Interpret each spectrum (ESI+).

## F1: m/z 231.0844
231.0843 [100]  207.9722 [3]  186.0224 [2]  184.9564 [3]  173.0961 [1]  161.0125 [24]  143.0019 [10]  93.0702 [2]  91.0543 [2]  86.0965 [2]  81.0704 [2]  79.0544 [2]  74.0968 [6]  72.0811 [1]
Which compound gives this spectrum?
Small ions: 93.0702 C7H9+, 91.0543 C7H7+, 81.0704 C6H9+, 79.0544 C6H7+, 72.0811 C4H10N+. Eluted at 7.8 min.

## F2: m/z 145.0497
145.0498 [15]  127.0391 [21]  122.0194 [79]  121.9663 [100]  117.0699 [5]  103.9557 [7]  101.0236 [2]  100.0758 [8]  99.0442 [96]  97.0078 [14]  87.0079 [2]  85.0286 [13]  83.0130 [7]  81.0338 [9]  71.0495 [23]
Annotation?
The ion is C6H9O4+. Some main peaks are unassigned, so the spectrum may be mixed. Eluted at 7.8 min.

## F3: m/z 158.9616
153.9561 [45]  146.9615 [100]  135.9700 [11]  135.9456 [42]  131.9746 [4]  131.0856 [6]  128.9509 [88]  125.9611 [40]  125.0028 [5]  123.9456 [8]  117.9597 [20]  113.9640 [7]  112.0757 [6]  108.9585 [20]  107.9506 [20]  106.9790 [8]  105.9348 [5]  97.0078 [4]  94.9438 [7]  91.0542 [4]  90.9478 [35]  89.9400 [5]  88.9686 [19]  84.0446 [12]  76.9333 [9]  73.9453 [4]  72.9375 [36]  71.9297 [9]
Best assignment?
Reads as inorganic or metal-containing ion. Eluted at 7.9 min.

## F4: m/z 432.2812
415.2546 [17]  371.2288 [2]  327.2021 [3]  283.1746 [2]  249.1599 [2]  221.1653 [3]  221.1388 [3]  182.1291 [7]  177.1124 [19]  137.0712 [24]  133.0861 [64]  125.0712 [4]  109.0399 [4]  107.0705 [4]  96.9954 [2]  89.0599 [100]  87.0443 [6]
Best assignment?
[M+NH4]+ of C18H38O10, probably Nonaethylene glycol, OCCOCCOCCOCCOCCOCCOCCOCCOCCO. Likely class: Organooxygen compounds. Eluted at 8.2 min.
Peaks:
- 87.0443 C4H7O2+
- 89.0599 C4H9O2+
- 107.0705 C4H11O3+
- 133.0861 C6H13O3+
- 177.1124 C8H17O4+
- 415.2546 C18H39O10+
Possible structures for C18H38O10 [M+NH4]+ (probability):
- Nonaethylene glycol, OCCOCCOCCOCCOCCOCCOCCOCCOCCO 0.86
- something else 0.14

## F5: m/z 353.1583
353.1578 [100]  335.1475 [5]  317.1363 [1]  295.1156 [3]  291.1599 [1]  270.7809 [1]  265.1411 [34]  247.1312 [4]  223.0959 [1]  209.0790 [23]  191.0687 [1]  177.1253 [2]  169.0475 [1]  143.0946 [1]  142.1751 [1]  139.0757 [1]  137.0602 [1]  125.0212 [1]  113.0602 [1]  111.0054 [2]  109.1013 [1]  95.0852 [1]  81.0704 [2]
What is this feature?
Ion C16H26NaO7+, likely [M+Na]+ of C16H26O7; structure open. Eluted at 8.5 min.
Peaks:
- 81.0704 C6H9+
- 111.0054 C3H4NaO3+
- 125.0212 C4H6NaO3+
- 177.1253 C10H18NaO+
- 191.0687 C9H12NaO3+
- 209.0790 C9H14NaO4+
- 247.1312 C13H20NaO3+
- 265.1411 C13H22NaO4+
- 295.1156 C13H20NaO6+
- 335.1475 C16H24NaO6+
- 353.1578 C16H26NaO7+ precursor

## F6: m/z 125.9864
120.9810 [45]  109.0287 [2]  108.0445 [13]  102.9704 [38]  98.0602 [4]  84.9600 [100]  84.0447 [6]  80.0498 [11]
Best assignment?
Reads as calcium adduct ion (CaC3H4NO2+). Eluted at 7.8 min.

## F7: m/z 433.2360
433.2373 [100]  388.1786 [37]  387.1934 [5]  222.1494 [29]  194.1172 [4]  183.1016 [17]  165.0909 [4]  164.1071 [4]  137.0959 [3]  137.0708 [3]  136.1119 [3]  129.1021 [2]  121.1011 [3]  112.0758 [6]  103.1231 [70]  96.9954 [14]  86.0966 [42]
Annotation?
Neutral losses: C2H7N to 388.1786. Small ions: 112.0758 C6H10NO+, 103.1231 C5H15N2+, 86.0966 C5H12N+. Often a marker: 86.0966 (leucine or isoleucine immonium); isomers are possible. Eluted at 7.6 min.

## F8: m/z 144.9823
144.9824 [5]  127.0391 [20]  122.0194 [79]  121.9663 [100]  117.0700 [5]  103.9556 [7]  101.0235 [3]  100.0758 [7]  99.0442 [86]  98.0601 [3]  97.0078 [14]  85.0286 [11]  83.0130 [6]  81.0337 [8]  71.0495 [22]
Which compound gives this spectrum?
Small ions: 83.0130 C4H3O2+. Eluted at 7.9 min.

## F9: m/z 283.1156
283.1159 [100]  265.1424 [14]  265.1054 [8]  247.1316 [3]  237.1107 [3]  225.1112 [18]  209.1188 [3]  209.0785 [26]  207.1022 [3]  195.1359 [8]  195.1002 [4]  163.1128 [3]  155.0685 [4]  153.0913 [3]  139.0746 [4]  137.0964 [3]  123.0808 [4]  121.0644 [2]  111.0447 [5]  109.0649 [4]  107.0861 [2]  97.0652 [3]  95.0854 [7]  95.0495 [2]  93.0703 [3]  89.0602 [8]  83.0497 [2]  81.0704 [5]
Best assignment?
Ion C12H20NaO6+, likely [M+Na]+ of C12H20O6; structure open. Eluted at 8.5 min.
Peaks:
- 81.0704 C6H9+
- 83.0497 C5H7O+
- 89.0602 C4H9O2+
- 93.0703 C7H9+
- 95.0495 C6H7O+
- 95.0854 C7H11+
- 97.0652 C6H9O+
- 107.0861 C8H11+
- 109.0649 C7H9O+
- 111.0447 C6H7O2+
- 121.0644 C8H9O+
- 123.0808 C8H11O+
- 137.0964 C9H13O+
- 139.0746 C8H11O2+
- 153.0913 C9H13O2+
- 155.0685 C6H12NaO3+
- 163.1128 C11H15O+
- 195.1002 C9H16NaO3+
- 195.1359 C10H20NaO2+
- 207.1022 C12H15O3+
- 209.0785 C9H14NaO4+
- 225.1112 C10H18NaO4+
- 237.1107 C11H18NaO4+
- 265.1054 C12H18NaO5+
- 283.1159 C12H20NaO6+ precursor

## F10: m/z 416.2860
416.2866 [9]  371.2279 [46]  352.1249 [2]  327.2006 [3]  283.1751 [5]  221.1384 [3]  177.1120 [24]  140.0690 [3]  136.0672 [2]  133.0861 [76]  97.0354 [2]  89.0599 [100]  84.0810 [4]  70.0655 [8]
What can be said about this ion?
Ion C18H42NO9+, likely [M+NH4]+ of C18H38O9; structure open. Likely class: Organooxygen compounds. Eluted at 8.1 min.
Peaks:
- 89.0599 C4H9O2+
- 133.0861 C6H13O3+
- 177.1120 C8H17O4+
- 283.1751 C12H27O7+
- 371.2279 C16H35O9+
- 416.2866 C18H42NO9+ precursor
Possible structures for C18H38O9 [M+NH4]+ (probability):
- 3,6,9,12,15,18,21,24-octaoxahexacosan-1-ol, CCOCCOCCOCCOCCOCCOCCOCCOCCO 0.41
- something else 0.59

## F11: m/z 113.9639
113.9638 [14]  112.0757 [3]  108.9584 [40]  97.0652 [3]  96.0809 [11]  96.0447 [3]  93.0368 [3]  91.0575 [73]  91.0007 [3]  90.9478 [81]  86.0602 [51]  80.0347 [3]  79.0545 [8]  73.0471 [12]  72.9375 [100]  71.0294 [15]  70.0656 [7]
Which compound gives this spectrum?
Reads as iron adduct ion (FeC2H4NO+). Eluted at 8.1 min.

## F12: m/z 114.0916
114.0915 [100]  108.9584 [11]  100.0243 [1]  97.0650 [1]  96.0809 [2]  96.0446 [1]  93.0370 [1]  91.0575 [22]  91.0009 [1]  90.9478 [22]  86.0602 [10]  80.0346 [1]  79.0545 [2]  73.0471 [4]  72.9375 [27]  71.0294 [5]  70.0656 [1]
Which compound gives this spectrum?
The ion is C6H12NO+. May be an in-source fragment. Eluted at 8.1 min.

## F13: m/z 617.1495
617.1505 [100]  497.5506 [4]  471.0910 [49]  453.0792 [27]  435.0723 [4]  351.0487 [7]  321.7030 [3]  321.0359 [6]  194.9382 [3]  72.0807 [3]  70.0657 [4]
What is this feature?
Likely 2''-O-rhamnosylisoorietin, CC1OC(OC2C(c3c(O)cc4oc(-c5ccc(O)c(O)c5)cc(=O)c4c3O)OC(CO)C(O)C2O)C(O)C(O)C1O or a close isomer (C27H30O15, [M+Na]+). Eluted at 8.3 min.
Peaks:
- 194.9382 CNaO10+
- 351.0487 C17H12NaO7+
- 453.0792 C21H18NaO10+
- 471.0910 C21H20NaO11+
- 617.1505 C27H30NaO15+ precursor
Possible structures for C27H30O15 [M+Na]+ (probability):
- 2''-O-rhamnosylisoorietin, CC1OC(OC2C(c3c(O)cc4oc(-c5ccc(O)c(O)c5)cc(=O)c4c3O)OC(CO)C(O)C2O)C(O)C(O)C1O 0.26
- Orientin 2''-O-rhamnoside, CC1OC(OC2C(c3c(O)cc(O)c4c(=O)cc(-c5ccc(O)c(O)c5)oc34)OC(CO)C(O)C2O)C(O)C(O)C1O 0.06
- CC1OC(OC2C(c3c(O)cc(O)c4c(=O)c(O)c(-c5ccc(O)cc5)oc34)OC(CO)C(O)C2O)C(O)C(O)C1O 0.03
- something else 0.65

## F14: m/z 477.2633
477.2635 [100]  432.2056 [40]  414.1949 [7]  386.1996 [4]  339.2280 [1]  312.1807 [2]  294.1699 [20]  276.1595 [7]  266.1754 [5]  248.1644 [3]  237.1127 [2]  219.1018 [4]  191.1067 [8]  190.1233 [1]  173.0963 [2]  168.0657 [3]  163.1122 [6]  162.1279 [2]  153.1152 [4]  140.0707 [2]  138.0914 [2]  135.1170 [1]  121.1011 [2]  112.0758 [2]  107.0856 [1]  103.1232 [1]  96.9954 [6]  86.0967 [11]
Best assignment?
Neutral losses: C2H7N to 432.2056. Small ions: 163.1122 C11H15O+, 86.0967 C5H12N+. Often a marker: 86.0967 (leucine or isoleucine immonium); isomers are possible. Candidate ion formulas, none certain: C22H41N2O7S+ 0.30. Eluted at 7.7 min.

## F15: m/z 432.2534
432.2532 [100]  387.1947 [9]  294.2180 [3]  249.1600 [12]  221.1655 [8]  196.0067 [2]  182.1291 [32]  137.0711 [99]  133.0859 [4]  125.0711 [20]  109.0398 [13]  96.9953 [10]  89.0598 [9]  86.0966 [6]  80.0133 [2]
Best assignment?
Candidate ion formulas, none certain: C20H38N3O5S+ 0.66. Top candidate: [M+H]+ of C20H37N3O5S. Assuming C20H38N3O5S+: fragment formulas: 387.1947 C18H31N2O5S+, 249.1600 C14H21N2O2+, 221.1655 C13H21N2O+, 182.1291 C9H16N3O+, 137.0711 C7H9N2O+, 125.0711 C6H9N2O+, 109.0398 C5H5N2O+, 96.9953 CH5O3S+, 86.0966 C5H12N+. Eluted at 8.1 min.

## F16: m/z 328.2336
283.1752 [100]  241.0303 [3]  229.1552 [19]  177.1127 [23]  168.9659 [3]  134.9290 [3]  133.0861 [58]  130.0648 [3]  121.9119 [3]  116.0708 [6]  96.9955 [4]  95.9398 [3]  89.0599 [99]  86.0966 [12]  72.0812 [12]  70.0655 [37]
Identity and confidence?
Ion formula probably C14H34NO7+. Likely class: Organooxygen compounds. Eluted at 7.7 min.
Peaks:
- 89.0599 C4H9O2+
- 133.0861 C6H13O3+
- 177.1127 C8H17O4+
- 283.1752 C12H27O7+

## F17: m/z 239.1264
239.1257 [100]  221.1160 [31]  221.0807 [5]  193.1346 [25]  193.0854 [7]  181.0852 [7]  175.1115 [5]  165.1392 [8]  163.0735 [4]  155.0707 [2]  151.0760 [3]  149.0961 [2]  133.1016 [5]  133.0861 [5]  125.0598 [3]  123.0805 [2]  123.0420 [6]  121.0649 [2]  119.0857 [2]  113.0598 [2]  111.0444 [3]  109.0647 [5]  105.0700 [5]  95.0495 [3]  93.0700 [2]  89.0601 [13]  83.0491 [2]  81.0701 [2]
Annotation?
Ion C11H20NaO4+, likely [M+Na]+ of C11H20O4; structure open. This scan alone may not settle the call. Eluted at 8.3 min.
Peaks:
- 81.0701 C6H9+
- 83.0491 C5H7O+
- 89.0601 C4H9O2+
- 93.0700 C7H9+
- 95.0495 C6H7O+
- 105.0700 C8H9+
- 109.0647 C7H9O+
- 111.0444 C6H7O2+
- 113.0598 C6H9O2+
- 119.0857 C9H11+
- 121.0649 C8H9O+
- 123.0420 C5H8NaO2+
- 123.0805 C8H11O+
- 125.0598 C7H9O2+
- 133.0861 C6H13O3+
- 133.1016 C10H13+
- 149.0961 C10H13O+
- 151.0760 C9H11O2+
- 155.0707 C8H11O3+
- 163.0735 C8H12NaO2+
- 221.1160 C11H18NaO3+
- 239.1257 C11H20NaO4+ precursor

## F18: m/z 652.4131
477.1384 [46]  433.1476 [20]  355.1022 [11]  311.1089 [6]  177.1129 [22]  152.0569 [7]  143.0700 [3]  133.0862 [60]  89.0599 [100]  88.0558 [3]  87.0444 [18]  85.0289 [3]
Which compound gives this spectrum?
Tentatively HO-PEG14-OH, OCCOCCOCCOCCOCCOCCOCCOCCOCCOCCOCCOCCOCCOCCO (C28H58O15, [M+NH4]+). Likely class: Organooxygen compounds. Eluted at 8.5 min.
Peaks:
- 87.0444 C4H7O2+
- 89.0599 C4H9O2+
- 133.0862 C6H13O3+
- 177.1129 C8H17O4+
Possible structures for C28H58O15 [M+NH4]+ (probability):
- HO-PEG14-OH, OCCOCCOCCOCCOCCOCCOCCOCCOCCOCCOCCOCCOCCOCCO 0.60
- something else 0.40

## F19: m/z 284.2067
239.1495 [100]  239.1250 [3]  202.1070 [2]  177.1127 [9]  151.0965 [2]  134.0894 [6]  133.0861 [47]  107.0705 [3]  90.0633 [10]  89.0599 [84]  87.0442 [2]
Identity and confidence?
Tentatively 3,6,9,12,15-Pentaoxaheptadecan-1-ol, CCOCCOCCOCCOCCOCCO (C12H26O6, [M+NH4]+). Likely class: Organooxygen compounds. Eluted at 7.7 min.
Peaks:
- 89.0599 C4H9O2+
- 133.0861 C6H13O3+
- 239.1495 C10H23O6+
Possible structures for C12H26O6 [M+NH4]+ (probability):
- 3,6,9,12,15-Pentaoxaheptadecan-1-ol, CCOCCOCCOCCOCCOCCO 0.55
- something else 0.45

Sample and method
Mass spectrometer: Q Exactive
Study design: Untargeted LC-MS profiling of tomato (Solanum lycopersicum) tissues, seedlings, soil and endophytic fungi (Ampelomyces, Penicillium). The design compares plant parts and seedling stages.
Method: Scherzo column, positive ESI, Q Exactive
Run type: blank
Study: Tomato Endophyte Positive Mode
